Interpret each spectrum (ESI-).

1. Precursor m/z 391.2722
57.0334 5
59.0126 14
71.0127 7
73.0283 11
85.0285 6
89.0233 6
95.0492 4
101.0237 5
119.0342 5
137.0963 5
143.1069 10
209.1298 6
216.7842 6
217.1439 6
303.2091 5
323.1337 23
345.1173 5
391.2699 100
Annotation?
No annotation. The spectrum may be mixed. It comes off at 330 s. CE 40.

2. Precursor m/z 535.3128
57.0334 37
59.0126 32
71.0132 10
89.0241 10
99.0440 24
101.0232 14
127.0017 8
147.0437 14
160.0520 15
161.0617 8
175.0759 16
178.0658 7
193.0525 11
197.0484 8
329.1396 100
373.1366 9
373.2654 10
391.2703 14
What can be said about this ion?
Unassigned. The spectrum may be mixed. It comes off at 331 s. CE 40.

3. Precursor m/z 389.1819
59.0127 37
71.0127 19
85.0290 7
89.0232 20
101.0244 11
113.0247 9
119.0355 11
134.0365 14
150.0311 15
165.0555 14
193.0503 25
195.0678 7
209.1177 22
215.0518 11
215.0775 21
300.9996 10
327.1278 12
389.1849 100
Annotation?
Precursor loses C6H12O6 to 209.1177. The spectrum may be mixed. It comes off at 331 s. CE 40.

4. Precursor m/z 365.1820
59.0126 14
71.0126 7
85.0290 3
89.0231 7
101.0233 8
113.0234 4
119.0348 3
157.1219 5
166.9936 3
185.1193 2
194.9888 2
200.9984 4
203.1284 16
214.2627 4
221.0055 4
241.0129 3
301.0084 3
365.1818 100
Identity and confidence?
Precursor loses C6H10O5 to 203.1284. The spectrum may be mixed. It comes off at 331 s. CE 40.

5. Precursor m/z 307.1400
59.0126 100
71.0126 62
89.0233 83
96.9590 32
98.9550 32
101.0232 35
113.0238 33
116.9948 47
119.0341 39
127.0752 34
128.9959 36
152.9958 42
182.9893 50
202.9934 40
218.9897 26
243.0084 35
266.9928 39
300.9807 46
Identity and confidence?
Ion formula C13H23O8-; adduct and structure open. Much of the strong signal is not assigned to this ion. The spectrum may be mixed. It comes off at 331 s. CE 40.

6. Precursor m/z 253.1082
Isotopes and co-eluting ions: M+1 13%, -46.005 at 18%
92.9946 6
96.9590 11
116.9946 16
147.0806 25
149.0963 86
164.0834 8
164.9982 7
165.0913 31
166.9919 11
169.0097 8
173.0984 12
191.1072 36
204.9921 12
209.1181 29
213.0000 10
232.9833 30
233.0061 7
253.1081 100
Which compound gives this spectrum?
Precursor loses CO2 to 209.1181. It comes off at 332 s. CE 40.

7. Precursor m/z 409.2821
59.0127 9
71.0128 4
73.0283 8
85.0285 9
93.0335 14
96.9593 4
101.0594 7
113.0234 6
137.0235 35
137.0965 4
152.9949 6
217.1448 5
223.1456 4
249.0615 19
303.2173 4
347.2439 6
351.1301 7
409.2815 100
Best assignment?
No confident match or formula. The spectrum may be mixed. It comes off at 332 s. CE 40.

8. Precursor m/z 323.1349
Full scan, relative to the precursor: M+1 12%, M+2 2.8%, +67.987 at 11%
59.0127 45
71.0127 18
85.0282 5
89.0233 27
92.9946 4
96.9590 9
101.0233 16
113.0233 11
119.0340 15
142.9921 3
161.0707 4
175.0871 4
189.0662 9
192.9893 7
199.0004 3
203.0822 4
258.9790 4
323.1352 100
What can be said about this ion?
No confident match or formula. It comes off at 332 s. CE 40.

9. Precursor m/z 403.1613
59.0127 97 C2H3O2-
71.0126 47 C3H3O2-
89.0233 64 C3H5O3-
96.9599 22
101.0231 34 C4H5O3-
113.0245 23 C5H5O3-
119.0340 36 C4H7O4-
137.0975 24
148.0537 14
161.0466 15
179.0573 19
179.1073 41 C11H15O2-
223.0974 100
239.1311 17
241.1388 26
357.1610 32
359.1554 16
388.1203 21
Best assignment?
Ion formula C18H27O10-; adduct and structure open. A better scan would help confirm this. The spectrum may be mixed. It comes off at 332 s. CE 40.

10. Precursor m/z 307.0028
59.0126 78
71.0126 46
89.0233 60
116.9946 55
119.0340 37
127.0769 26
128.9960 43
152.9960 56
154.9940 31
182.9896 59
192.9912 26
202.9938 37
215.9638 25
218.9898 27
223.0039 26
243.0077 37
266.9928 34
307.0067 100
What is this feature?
The ion at 152.9960 would be the monomer if this is a proton-bound dimer. The spectrum may be mixed. It comes off at 333 s. CE 40.

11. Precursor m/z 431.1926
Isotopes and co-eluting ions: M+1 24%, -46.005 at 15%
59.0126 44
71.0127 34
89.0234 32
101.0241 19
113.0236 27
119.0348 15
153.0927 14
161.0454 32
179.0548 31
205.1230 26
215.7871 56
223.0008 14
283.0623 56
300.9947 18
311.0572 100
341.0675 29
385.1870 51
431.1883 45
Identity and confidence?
Ion formula C20H31O10-; adduct and structure open. It comes off at 333 s. CE 40.

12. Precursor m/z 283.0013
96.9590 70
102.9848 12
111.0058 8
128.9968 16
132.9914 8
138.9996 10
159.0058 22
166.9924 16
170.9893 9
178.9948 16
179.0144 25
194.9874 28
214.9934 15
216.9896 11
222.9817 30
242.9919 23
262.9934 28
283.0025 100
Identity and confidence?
Precursor loses HF to 262.9934. The spectrum may be mixed. It comes off at 334 s. CE 40.

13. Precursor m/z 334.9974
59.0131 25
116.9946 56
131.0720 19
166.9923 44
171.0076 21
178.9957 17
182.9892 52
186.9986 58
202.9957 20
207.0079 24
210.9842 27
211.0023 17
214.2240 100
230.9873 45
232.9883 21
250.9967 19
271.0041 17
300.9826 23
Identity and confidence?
Unassigned. The spectrum may be mixed. It comes off at 334 s. CE 40.

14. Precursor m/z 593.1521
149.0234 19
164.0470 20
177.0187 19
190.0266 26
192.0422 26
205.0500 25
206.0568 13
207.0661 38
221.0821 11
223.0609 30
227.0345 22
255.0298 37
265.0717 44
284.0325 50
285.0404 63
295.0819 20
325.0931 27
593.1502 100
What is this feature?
Ion formula C27H29O15-; adduct and structure open. The spectrum may be mixed. It comes off at 334 s. CE 40.

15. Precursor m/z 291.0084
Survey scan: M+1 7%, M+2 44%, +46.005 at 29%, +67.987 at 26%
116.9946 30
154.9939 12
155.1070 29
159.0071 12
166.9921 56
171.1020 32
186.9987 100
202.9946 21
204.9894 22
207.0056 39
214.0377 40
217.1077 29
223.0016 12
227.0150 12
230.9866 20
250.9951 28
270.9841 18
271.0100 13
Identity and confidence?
Precursor loses C2H4O2 to 230.9866. It comes off at 334 s. CE 40.

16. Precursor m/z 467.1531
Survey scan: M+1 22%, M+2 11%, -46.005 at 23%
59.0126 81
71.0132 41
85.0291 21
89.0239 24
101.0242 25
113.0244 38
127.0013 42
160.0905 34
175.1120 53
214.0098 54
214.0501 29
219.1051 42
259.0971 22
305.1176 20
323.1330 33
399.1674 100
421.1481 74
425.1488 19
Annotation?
Unknown. It comes off at 334 s. CE 40.

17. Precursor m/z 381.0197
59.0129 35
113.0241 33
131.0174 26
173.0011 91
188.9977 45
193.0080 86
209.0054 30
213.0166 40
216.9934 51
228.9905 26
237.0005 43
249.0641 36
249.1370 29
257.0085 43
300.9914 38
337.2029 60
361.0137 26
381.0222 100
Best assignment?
No confident match or formula. The spectrum may be mixed. It comes off at 335 s. CE 40.

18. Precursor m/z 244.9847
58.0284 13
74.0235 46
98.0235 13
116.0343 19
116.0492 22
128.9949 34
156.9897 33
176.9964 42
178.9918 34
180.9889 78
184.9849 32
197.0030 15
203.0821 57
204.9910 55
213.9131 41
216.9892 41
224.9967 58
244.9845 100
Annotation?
Precursor loses CO to 216.9892. The spectrum may be mixed. It comes off at 335 s. CE 40.

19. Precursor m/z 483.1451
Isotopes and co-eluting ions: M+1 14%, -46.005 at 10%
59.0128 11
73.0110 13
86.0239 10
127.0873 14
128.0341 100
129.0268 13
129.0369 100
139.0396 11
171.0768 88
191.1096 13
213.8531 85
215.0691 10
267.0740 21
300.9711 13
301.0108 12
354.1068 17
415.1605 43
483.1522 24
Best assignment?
Unassigned. It comes off at 335 s. CE 40.

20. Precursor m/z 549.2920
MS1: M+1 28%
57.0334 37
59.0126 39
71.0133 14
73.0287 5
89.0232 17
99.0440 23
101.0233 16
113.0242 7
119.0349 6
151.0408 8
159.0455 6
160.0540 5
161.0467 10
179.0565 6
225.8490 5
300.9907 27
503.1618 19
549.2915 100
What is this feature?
No confident match or formula. It comes off at 335 s. CE 40.

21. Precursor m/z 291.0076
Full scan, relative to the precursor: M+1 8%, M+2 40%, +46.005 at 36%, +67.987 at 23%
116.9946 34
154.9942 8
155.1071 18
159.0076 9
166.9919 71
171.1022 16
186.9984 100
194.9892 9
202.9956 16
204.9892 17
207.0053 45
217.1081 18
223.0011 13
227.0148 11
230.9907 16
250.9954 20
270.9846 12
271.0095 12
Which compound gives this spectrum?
Unknown. It comes off at 336 s. CE 40.

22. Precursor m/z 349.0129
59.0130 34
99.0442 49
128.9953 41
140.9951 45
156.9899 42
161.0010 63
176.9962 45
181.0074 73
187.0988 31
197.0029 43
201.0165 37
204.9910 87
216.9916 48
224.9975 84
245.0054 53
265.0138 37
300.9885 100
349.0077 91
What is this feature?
Unassigned. The spectrum may be mixed. It comes off at 336 s. CE 40.

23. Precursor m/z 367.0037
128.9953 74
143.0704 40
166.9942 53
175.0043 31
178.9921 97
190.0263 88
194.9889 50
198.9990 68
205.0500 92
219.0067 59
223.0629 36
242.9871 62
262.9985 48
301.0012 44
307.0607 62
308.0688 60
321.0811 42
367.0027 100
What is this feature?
Ranked ion formulas (unconfirmed): C9H13N4O6P2S- (score 0.10, explains 72%). The spectrum may be mixed. It comes off at 336 s. CE 40.

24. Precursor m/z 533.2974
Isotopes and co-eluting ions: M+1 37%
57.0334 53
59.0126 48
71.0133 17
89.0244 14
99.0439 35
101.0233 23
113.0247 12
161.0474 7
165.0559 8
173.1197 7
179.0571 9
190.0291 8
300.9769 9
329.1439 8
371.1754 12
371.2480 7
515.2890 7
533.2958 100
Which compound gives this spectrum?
Unassigned. It comes off at 337 s. CE 40.

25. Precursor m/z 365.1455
59.0127 63 C2H3O2-
71.0127 37 C3H3O2-
85.0284 31 C4H5O2-
89.0231 30 C3H5O3-
101.0233 25 C4H5O3-
101.0607 18 C5H9O2-
113.0233 42 C5H5O3-
115.0753 100 C6H11O2-
128.9967 18
157.1226 26 C9H17O2-
173.0038 15
200.9967 27
203.1286 70
216.9927 15
221.0031 27
241.0123 22
300.9924 47
365.1467 100 precursor
What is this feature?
Ion formula probably C15H25O10-. The spectrum may be mixed. It comes off at 337 s. CE 40.

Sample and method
Species: Triticum aestivum
Acquired on: Thermo Q Exactive HF-X Orbitrap
Study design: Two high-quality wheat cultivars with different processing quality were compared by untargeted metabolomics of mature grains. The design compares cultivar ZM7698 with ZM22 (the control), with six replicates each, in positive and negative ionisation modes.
Method: negative polarity, C18
Strain: Zhoumai 22
Extract: 80% methanol
Material: grain
Sample: sample source: wheat grains
Study: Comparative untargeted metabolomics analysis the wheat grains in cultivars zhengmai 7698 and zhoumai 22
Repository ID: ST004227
